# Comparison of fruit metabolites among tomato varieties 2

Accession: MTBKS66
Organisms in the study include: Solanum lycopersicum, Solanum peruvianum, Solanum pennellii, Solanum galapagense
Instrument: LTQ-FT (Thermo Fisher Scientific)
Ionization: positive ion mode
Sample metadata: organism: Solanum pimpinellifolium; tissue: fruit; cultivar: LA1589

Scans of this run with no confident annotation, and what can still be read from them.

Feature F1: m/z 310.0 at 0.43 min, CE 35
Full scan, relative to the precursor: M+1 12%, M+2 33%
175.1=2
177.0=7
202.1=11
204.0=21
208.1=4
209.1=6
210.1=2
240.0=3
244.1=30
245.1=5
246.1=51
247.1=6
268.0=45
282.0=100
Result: Reads as inorganic or metal-containing ion. This scan alone may not settle the call.

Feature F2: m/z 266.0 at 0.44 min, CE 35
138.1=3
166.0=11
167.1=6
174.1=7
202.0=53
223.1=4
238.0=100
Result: Reads as inorganic or metal-containing ion. This scan alone may not settle the call.

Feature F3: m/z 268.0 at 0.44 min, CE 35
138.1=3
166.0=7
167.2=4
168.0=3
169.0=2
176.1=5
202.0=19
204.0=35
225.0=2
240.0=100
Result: Reads as inorganic or metal-containing ion.

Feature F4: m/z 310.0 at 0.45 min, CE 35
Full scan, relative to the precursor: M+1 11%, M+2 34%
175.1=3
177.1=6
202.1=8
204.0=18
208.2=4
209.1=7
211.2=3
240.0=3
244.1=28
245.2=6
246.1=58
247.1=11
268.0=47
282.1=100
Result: Reads as inorganic or metal-containing ion. This scan alone may not settle the call.

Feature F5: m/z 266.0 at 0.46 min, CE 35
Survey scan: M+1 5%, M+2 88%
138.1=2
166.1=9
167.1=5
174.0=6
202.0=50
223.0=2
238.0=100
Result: Reads as inorganic or metal-containing ion. This scan alone may not settle the call.

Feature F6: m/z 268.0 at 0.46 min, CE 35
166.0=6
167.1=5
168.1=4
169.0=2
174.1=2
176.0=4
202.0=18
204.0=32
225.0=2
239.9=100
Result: Reads as inorganic or metal-containing ion. This scan alone may not settle the call.

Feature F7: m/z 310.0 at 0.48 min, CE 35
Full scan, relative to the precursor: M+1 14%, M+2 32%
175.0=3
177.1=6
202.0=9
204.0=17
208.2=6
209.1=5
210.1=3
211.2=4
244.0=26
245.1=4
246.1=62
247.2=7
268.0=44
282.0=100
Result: Reads as inorganic or metal-containing ion. This scan alone may not settle the call.

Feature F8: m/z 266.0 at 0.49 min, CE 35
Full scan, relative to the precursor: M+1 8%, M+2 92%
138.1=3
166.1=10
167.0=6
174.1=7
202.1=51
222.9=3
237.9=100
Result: Reads as inorganic or metal-containing ion. This scan alone may not settle the call.
